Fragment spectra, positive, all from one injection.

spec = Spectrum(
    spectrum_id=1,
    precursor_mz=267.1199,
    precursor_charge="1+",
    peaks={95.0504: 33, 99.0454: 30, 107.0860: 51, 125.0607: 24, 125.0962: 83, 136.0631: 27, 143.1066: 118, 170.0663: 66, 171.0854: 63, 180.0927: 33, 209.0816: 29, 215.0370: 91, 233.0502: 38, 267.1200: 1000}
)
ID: Tentative composition C12H20NaO5+. A better scan would help confirm this. Eluted at 58 s.

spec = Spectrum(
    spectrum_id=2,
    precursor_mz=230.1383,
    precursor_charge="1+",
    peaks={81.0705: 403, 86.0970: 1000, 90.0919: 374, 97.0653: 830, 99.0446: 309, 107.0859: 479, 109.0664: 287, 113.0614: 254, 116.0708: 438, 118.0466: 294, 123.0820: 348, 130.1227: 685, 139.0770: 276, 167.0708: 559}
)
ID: Tentative composition C11H20NO4+. Eluted at 58 s.

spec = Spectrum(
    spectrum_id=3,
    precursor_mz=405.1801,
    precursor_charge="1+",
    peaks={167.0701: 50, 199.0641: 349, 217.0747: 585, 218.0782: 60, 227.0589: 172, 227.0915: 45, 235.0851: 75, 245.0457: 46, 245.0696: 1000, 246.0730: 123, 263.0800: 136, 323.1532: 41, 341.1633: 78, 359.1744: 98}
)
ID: Candidate ion formulas, none certain: C16H29N4O6S+, score 0.30. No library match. Eluted at 59 s.

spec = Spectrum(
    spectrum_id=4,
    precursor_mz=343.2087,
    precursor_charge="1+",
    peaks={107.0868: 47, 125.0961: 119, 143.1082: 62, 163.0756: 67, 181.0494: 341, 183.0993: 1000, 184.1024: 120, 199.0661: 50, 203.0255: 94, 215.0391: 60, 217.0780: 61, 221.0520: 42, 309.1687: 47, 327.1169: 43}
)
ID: Tentative composition C16H32NaO6+. Estimated probability 0.85. Eluted at 60 s.
Fragment ions: m/z 163.0756 C10H11O2+; m/z 183.0993 C8H16NaO3+

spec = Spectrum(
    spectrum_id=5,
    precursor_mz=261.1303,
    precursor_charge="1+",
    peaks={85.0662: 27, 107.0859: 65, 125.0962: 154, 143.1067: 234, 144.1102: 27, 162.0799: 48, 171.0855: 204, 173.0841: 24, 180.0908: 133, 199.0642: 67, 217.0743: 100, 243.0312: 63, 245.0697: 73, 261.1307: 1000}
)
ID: The ion is C10H22NaO6+. Another ion of the same compound would help confirm this. Eluted at 61 s.

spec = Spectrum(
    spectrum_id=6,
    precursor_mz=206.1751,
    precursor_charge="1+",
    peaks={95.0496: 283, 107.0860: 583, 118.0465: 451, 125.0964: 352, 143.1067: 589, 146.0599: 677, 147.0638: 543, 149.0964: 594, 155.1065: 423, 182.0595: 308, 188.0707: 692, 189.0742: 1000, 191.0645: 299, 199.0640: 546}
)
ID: Tentative composition C10H24NO3+. Much of the strong signal is not assigned to this ion. Eluted at 61 s.

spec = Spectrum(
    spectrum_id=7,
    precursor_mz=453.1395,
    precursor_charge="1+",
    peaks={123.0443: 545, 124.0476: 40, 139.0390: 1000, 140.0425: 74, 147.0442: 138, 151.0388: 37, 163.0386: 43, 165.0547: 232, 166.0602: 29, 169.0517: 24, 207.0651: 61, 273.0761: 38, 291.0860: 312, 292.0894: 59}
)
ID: [M+H]+ of C21H24O11; a weak lead is Catechin 7-O-glucopyranoside, OCC1OC(Oc2cc(O)c3c(c2)OC(c2ccc(O)c(O)c2)C(O)C3)C(O)C(O)C1O or something close to it. Estimated probability 0.50. Eluted at 62 s.
Fragment ions: m/z 123.0443 C7H7O2+; m/z 139.0390 C7H7O3+; m/z 147.0442 C9H7O2+; m/z 163.0386 C9H7O3+; m/z 165.0547 C9H9O3+; m/z 207.0651 C11H11O4+; m/z 291.0860 C15H15O6+
Chance of each structure for C21H24O11 [M+H]+: Catechin 7-O-glucopyranoside, OCC1OC(Oc2cc(O)c3c(c2)OC(c2ccc(O)c(O)c2)C(O)C3)C(O)C(O)C1O: 0.50; Catechin-5-O-glucoside, OCC1OC(Oc2cc(O)cc3c2CC(O)C(c2ccc(O)c(O)c2)O3)C(O)C(O)C1O: 0.17; Catechin 4'-O-glucopyranoside, OCC1OC(Oc2ccc(C3Oc4cc(O)cc(O)c4CC3O)cc2O)C(O)C(O)C1O: 0.07; Catechin 3'-glucoside, OCC1OC(Oc2cc(C3Oc4cc(O)cc(O)c4CC3O)ccc2O)C(O)C(O)C1O: 0.05; none of these: 0.21

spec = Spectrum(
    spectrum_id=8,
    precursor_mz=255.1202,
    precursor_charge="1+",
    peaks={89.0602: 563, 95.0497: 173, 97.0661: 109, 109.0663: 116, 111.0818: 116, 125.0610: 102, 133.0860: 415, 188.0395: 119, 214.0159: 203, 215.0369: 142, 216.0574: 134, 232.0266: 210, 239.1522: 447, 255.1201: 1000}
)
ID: Small ions: 89.0602 C4H9O2+. Possible markers: 89.0602 (polyethylene glycol unit). No confident formula. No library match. Eluted at 62 s.

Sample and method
Source given for the study: environmental samples
Instrument: Q Exactive
Preparation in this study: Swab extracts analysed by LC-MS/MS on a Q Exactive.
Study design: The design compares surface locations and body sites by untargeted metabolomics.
Run details: area: passenger; material: car surface swab
Dataset: MS Human habitat Group 3
MassIVE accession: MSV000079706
